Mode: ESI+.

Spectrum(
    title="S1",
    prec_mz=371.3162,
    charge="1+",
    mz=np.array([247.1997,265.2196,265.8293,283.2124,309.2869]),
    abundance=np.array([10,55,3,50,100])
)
Ion formula probably C22H43O4+. A better scan would help confirm this. Some main peaks are unassigned, so the spectrum may be mixed. Retention time: 657 s.

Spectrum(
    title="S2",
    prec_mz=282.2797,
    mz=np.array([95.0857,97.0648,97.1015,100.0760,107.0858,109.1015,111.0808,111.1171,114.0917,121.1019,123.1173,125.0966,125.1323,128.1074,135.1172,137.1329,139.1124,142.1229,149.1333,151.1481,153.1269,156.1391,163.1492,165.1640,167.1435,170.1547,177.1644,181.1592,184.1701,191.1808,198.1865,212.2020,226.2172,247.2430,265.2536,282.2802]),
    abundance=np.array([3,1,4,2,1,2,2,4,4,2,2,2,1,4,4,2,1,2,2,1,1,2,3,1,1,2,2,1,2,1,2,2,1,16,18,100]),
    annotation=["C7H11+","C6H9O+","C7H13+","C5H10NO+","C8H11+","C8H13+","C7H11O+","C8H15+","C6H12NO+","C9H13+","C9H15+","C8H13O+","C9H17+","C7H14NO+","C10H15+","C10H17+","C9H15O+","C8H16NO+","C11H17+","C11H19+","C10H17O+","C9H18NO+","","C12H21+","C11H19O+","C10H20NO+","","C12H21O+","C11H22NO+ loss of C7H14","","C12H24NO+ loss of C6H12","C13H26NO+ loss of C5H10","C14H28NO+ loss of C4H8","C18H31+ loss of H2O + NH3","C18H33O+ loss of NH3","precursor"]
)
Tentatively the lipid FA 18:1 amide (C18H35NO, [M+H]+). Estimated probability 0.58. Retention time: 653 s.

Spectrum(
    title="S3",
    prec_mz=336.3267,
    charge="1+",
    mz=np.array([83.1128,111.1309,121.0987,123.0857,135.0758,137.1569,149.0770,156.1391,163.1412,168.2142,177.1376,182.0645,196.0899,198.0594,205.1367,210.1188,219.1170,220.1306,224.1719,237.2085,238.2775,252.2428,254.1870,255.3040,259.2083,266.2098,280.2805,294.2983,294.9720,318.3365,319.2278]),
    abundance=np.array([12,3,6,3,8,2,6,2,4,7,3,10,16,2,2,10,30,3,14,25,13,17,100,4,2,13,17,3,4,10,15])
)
Ion formula probably C22H42NO+. A better scan would help confirm this. Some main peaks are unassigned, so the spectrum may be mixed. Retention time: 651 s.

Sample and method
Sample origin: Homo sapiens
Instrument: LTQ Orbitrap Velos
Strain: HEK293T-ACE2
Material: cells
Treatment: SARS-CoV-2 infection (USA-WA1/2020)
Study: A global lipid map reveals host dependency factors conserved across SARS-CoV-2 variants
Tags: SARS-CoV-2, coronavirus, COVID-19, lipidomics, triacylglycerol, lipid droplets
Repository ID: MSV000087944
